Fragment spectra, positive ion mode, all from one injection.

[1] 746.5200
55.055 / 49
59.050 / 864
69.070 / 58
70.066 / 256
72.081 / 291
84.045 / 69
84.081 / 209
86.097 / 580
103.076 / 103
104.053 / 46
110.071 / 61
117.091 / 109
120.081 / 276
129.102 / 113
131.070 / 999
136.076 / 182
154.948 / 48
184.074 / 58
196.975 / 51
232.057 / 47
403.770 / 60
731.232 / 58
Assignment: Small ions: 136.076 C8H10NO+, 131.070 C6H11O3+, 120.081 C8H10N+, 117.091 C6H13O2+, 110.071 C5H8N3+, 103.076 C5H11O2+, 86.097 C5H12N+, 84.081 C5H10N+, 84.045 C4H6NO+, 72.081 C4H10N+, 70.066 C4H8N+, 69.070 C5H9+, 59.050 C3H7O+. Possible markers: 136.076 (tyrosine immonium), 120.081 (phenylalanine immonium), 84.081 (lysine or pipecolate immonium). It comes off at 5.8 min.

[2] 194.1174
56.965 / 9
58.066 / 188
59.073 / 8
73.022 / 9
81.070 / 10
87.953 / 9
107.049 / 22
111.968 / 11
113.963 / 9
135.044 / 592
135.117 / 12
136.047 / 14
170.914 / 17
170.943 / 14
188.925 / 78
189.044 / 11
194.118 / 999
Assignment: [M]+ of C11H16NO2; best candidate, uncertain: (4-carboxyphenyl)methyl-trimethylazanium, C[N+](C)(C)Cc1ccc(C(=O)O)cc1. It comes off at 5.8 min.
Peak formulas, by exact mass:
- 194.118 C11H16NO2+ precursor
- 135.044 C8H7O2+ (loss of C3H9N)
- 58.066 C3H8N+ (loss of C8H8O2)
Possible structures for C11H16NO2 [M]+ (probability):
- (4-carboxyphenyl)methyl-trimethylazanium, C[N+](C)(C)Cc1ccc(C(=O)O)cc1 0.57
- (3-carboxyphenyl)methyl-trimethylazanium, C[N+](C)(C)Cc1cccc(C(=O)O)c1 0.06
- not listed 0.37

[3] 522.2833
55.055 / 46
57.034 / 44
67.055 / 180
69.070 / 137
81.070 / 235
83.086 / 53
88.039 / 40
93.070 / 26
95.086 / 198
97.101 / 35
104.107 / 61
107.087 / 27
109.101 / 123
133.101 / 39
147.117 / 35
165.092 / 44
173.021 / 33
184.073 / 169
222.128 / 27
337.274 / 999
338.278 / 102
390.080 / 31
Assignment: Probably LPS 18:2, C24H44NO9P, as [M+H]+. It comes off at 5.8 min.
Peak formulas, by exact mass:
- 337.274 C21H37O3+ (loss of C3H8NO6P)
- 184.073 C5H15NO4P+
- 165.092 C10H13O2+
- 109.101 C8H13+
- 104.107 C5H14NO+
- 95.086 C7H11+
- 88.039 C3H6NO2+
- 83.086 C6H11+
- 81.070 C6H9+
- 69.070 C5H9+
- 67.055 C5H7+
- 57.034 C3H5O+
- 55.055 C4H7+

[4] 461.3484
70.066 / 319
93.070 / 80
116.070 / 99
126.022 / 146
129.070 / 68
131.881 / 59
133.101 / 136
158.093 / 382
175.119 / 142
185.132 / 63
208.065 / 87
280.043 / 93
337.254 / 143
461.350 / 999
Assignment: C26H45N4O3+; most likely C26H44N4O3 as [M+H]+. No structure assigned. It comes off at 5.8 min.
Peak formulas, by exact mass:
- 461.350 C26H45N4O3+ precursor
- 337.254 C24H33O+ (loss of C2H12N4O2)
- 185.132 C14H17+
- 175.119 C6H15N4O2+
- 158.093 C6H12N3O2+
- 133.101 C10H13+
- 129.070 C10H9+
- 116.070 C5H10NO2+
- 93.070 C7H9+
- 70.066 C4H8N+

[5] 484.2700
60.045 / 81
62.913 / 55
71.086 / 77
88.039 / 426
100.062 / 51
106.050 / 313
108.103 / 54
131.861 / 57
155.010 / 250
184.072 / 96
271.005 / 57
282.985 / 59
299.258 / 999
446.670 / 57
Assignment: Small ions: 106.050 C3H8NO3+, 88.039 C3H6NO2+, 71.086 C5H11+, 60.045 C2H6NO+. It comes off at 5.9 min.

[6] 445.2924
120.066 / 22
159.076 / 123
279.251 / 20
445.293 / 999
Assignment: Tentative composition C25H42NaO5+. This ion alone may not settle the call. It comes off at 5.9 min.

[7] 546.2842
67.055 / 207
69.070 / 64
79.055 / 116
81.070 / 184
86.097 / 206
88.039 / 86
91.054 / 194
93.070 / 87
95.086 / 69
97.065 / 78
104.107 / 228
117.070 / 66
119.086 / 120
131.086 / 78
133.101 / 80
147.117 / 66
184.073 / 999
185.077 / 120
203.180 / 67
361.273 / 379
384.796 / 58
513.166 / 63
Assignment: Tentatively the lipid LPS 20:4 (C26H44NO9P, [M+H]+). It comes off at 5.9 min.
Peak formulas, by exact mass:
- 361.273 C23H37O3+ (loss of C3H8NO6P)
- 203.180 C15H23+
- 184.073 C5H15NO4P+
- 147.117 C11H15+
- 133.101 C10H13+
- 131.086 C10H11+
- 119.086 C9H11+
- 117.070 C9H9+
- 104.107 C5H14NO+
- 97.065 C6H9O+
- 95.086 C7H11+
- 93.070 C7H9+
- 91.054 C7H7+
- 88.039 C3H6NO2+
- 86.097 C5H12N+
- 81.070 C6H9+
- 79.055 C6H7+
- 69.070 C5H9+
- 67.055 C5H7+

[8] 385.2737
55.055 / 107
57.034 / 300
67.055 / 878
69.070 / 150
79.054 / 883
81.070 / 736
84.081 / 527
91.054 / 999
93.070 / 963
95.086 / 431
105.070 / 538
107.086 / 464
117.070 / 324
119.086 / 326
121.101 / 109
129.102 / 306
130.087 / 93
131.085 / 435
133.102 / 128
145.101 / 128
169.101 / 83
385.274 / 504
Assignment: Small ions: 169.101 C13H13+, 145.101 C11H13+, 133.102 C10H13+, 131.085 C10H11+, 130.087 C6H12NO2+, 121.101 C9H13+, 119.086 C9H11+, 117.070 C9H9+, 107.086 C8H11+, 105.070 C8H9+, 95.086 C7H11+, 93.070 C7H9+, 91.054 C7H7+, 84.081 C5H10N+, 81.070 C6H9+, 79.054 C6H7+, 69.070 C5H9+, 67.055 C5H7+, 57.034 C3H5O+, 55.055 C4H7+. Possible markers: 91.054 (benzyl or tropylium), 84.081 (lysine or pipecolate immonium). It comes off at 5.9 min.

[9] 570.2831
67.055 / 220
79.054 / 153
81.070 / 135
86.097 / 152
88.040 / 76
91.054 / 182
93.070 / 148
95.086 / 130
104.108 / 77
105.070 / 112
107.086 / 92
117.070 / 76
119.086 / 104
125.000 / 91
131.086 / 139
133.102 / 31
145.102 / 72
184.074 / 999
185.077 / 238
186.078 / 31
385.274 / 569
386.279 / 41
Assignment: Tentatively the lipid LPS 22:6 (C28H44NO9P, [M+H]+). This scan alone may not settle the call. It comes off at 5.9 min.
Peak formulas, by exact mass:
- 385.274 C25H37O3+ (loss of C3H8NO6P)
- 184.074 C5H15NO4P+
- 145.102 C11H13+
- 131.086 C10H11+
- 125.000 C2H6O4P+
- 119.086 C9H11+
- 117.070 C9H9+
- 107.086 C8H11+
- 105.070 C8H9+
- 104.108 C5H14NO+
- 95.086 C7H11+
- 93.070 C7H9+
- 91.054 C7H7+
- 88.040 C3H6NO2+
- 86.097 C5H12N+
- 81.070 C6H9+
- 79.054 C6H7+
- 67.055 C5H7+

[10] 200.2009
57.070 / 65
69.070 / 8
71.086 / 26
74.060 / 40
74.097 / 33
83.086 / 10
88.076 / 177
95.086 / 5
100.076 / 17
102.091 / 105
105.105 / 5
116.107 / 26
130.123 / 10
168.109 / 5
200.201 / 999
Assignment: [M+H]+ of C12H25NO; probably Dodecanamide, CCCCCCCCCCCC(N)=O or a near isomer. It comes off at 5.9 min.
Peak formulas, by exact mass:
- 200.201 C12H26NO+ precursor
- 130.123 C7H16NO+ (loss of C5H10)
- 116.107 C6H14NO+ (loss of C6H12)
- 102.091 C5H12NO+ (loss of C7H14)
- 100.076 C5H10NO+ (loss of C7H16)
- 88.076 C4H10NO+ (loss of C8H16)
- 83.086 C6H11+ (loss of C6H15NO)
- 74.097 C4H12N+ (loss of C8H14O)
- 74.060 C3H8NO+ (loss of C9H18)
- 71.086 C5H11+ (loss of C7H15NO)
- 69.070 C5H9+ (loss of C7H17NO)
- 57.070 C4H9+ (loss of C8H17NO)
Possible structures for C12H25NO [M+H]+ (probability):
- Dodecanamide, CCCCCCCCCCCC(N)=O 0.76
- not listed 0.24

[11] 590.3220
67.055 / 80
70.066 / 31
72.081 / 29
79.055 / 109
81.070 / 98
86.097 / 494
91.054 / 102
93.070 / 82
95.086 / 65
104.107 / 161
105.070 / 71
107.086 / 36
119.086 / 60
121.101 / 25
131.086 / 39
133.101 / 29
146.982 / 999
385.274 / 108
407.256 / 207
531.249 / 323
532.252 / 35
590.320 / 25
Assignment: Tentatively the lipid LPC 22:6 (C30H50NO7P, [M+Na]+). It comes off at 6.0 min.
Peak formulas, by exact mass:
- 590.320 C30H50NNaO7P+ precursor
- 531.249 C27H41NaO7P+ (loss of C3H9N)
- 385.274 C25H37O3+
- 146.982 C2H5NaO4P+
- 119.086 C9H11+
- 105.070 C8H9+
- 104.107 C5H14NO+
- 95.086 C7H11+
- 93.070 C7H9+
- 91.054 C7H7+
- 86.097 C5H12N+
- 81.070 C6H9+
- 79.055 C6H7+
- 67.055 C5H7+

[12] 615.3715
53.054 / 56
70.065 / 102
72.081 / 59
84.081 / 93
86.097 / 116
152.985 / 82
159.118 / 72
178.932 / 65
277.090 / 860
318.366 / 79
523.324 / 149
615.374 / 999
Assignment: Ranked ion formulas (unconfirmed): C38H52N2O3P+ (score 0.67, explains 80%). If right, neutral C38H51N2O3P, [M+H]+. If C38H52N2O3P+: main product ions: 159.118 C12H15+, 86.097 C5H12N+, 84.081 C5H10N+, 72.081 C4H10N+, 70.065 C4H8N+. It comes off at 6.0 min.

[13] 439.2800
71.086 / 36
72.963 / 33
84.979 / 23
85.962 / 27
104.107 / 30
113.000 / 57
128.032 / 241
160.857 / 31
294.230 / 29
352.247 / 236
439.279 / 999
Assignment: Tentative composition C21H40N2NaO6+. This scan alone may not settle the call. It comes off at 6.0 min.
Peak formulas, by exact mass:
- 439.279 C21H40N2NaO6+ precursor
- 352.247 C18H35NNaO4+ (loss of C3H5NO2)
- 294.230 C17H30N2O2+•
- 128.032 C3H7NNaO3+
- 104.107 C5H14NO+
- 71.086 C5H11+

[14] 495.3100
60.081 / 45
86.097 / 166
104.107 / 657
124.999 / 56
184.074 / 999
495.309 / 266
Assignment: Small ions: 104.107 C5H14NO+, 86.097 C5H12N+. Possible markers: 104.107 (choline). It comes off at 6.0 min.

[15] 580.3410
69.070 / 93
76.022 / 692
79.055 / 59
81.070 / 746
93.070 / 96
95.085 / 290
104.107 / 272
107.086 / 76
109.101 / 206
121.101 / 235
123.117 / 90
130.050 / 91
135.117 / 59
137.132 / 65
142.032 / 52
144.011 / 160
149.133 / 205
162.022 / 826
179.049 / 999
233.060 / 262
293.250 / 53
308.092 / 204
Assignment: Tentative composition C30H50N3O6S+. It comes off at 6.1 min.
Peak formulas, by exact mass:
- 162.022 C5H8NO3S+
- 149.133 C11H17+
- 144.011 C5H6NO2S+
- 142.032 C6H8NOS+
- 137.132 C10H17+
- 135.117 C10H15+
- 130.050 C5H8NO3+
- 123.117 C9H15+
- 121.101 C9H13+
- 109.101 C8H13+
- 107.086 C8H11+
- 104.107 C5H14NO+
- 95.085 C7H11+
- 93.070 C7H9+
- 81.070 C6H9+
- 79.055 C6H7+
- 76.022 C2H6NS+
- 69.070 C5H9+

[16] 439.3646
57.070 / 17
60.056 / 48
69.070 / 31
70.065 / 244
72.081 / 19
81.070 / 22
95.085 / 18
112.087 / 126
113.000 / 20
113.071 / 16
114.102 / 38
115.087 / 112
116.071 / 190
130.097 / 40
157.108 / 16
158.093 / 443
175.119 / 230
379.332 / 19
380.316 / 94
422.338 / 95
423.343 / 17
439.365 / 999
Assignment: Tentatively the lipid FA 18:1 amide of arginine (C24H46N4O3, [M+H]+). It comes off at 6.1 min.
Peak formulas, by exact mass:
- 439.365 C24H47N4O3+ precursor
- 422.338 C24H44N3O3+ (loss of NH3)
- 380.316 C23H42NO3+ (loss of CH5N3)
- 379.332 C23H43N2O2+ (loss of CH4N2O)
- 175.119 C6H15N4O2+
- 158.093 C6H12N3O2+
- 130.097 C5H12N3O+
- 116.071 C5H10NO2+
- 115.087 C5H11N2O+
- 114.102 C5H12N3+
- 112.087 C5H10N3+
- 95.085 C7H11+
- 81.070 C6H9+
- 72.081 C4H10N+
- 70.065 C4H8N+
- 69.070 C5H9+

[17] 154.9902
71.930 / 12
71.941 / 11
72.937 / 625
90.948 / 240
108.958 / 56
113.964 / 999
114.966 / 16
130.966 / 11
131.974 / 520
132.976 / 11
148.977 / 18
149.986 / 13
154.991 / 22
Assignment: Likely inorganic or metal-containing ion. It comes off at 6.1 min.

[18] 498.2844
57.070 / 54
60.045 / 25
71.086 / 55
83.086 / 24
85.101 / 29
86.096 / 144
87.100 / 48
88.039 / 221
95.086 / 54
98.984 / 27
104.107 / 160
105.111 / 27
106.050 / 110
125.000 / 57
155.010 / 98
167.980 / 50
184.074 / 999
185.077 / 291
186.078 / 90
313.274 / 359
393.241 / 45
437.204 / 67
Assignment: Tentatively the lipid LPS 16:0 (C22H44NO9P, [M+H]+). It comes off at 6.2 min.
Peak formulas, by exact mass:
- 393.241 C19H38O6P+ (loss of C3H7NO3)
- 313.274 C19H37O3+ (loss of C3H8NO6P)
- 184.074 C5H15NO4P+
- 155.010 C3H8O5P+
- 125.000 C2H6O4P+
- 106.050 C3H8NO3+
- 104.107 C5H14NO+
- 95.086 C7H11+
- 88.039 C3H6NO2+
- 86.096 C5H12N+
- 71.086 C5H11+
- 57.070 C4H9+

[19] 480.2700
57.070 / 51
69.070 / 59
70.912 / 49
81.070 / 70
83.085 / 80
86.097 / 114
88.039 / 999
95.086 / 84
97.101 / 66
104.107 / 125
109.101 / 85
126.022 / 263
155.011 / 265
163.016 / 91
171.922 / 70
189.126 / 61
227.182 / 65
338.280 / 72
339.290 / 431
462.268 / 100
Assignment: Tentative composition C22H43NO8P+. It comes off at 6.2 min.
Peak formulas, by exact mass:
- 339.290 C21H39O3+ (loss of CH4NO5P)
- 163.016 C5H8O4P+
- 155.011 C3H8O5P+
- 109.101 C8H13+
- 104.107 C5H14NO+
- 97.101 C7H13+
- 95.086 C7H11+
- 88.039 C3H6NO2+
- 86.097 C5H12N+
- 83.085 C6H11+
- 81.070 C6H9+
- 69.070 C5H9+
- 57.070 C4H9+

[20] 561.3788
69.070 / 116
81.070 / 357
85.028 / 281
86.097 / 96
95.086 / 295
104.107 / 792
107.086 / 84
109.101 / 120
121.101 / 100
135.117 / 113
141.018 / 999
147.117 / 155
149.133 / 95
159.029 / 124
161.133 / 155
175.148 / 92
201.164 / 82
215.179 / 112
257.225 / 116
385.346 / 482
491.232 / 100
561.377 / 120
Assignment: Precursor loses C6H8O6 to 385.346. Small ions: 161.133 C12H17+, 159.029 C6H7O5+, 149.133 C11H17+, 147.117 C11H15+, 135.117 C10H15+, 121.101 C9H13+, 109.101 C8H13+, 107.086 C8H11+, 104.107 C5H14NO+, 95.086 C7H11+, 86.097 C5H12N+, 85.028 C4H5O2+, 81.070 C6H9+, 69.070 C5H9+. Possible markers: 104.107 (choline). It comes off at 6.2 min.

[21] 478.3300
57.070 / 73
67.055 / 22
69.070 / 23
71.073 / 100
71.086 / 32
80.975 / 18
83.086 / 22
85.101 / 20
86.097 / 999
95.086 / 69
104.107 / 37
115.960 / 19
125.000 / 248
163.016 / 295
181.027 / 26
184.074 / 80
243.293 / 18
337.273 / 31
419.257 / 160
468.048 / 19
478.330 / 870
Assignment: Probably LPC 16:0, C24H50NO7P, as [M+H-H2O]+. It comes off at 6.2 min.
Peak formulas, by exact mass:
- 478.330 C24H49NO6P+ precursor
- 419.257 C21H40O6P+ (loss of C3H9N)
- 184.074 C5H15NO4P+
- 163.016 C5H8O4P+
- 125.000 C2H6O4P+
- 95.086 C7H11+
- 86.097 C5H12N+
- 57.070 C4H9+

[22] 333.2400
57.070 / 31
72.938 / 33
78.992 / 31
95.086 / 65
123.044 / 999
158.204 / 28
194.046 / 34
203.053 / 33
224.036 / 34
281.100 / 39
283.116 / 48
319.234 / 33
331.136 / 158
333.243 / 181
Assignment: Tentative composition C19H34NaO3+. This ion alone may not settle the call. It comes off at 6.3 min.
Peak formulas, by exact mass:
- 333.243 C19H34NaO3+ precursor
- 123.044 C7H7O2+
- 95.086 C7H11+

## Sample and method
Species: Mus musculus
MS platform: Q Exactive
Extract: methanol-water (1:1)
Method: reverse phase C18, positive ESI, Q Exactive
Material: ileum
Data set: ABX 3D Mouse Plates 1-16
Tags: 3DMouse
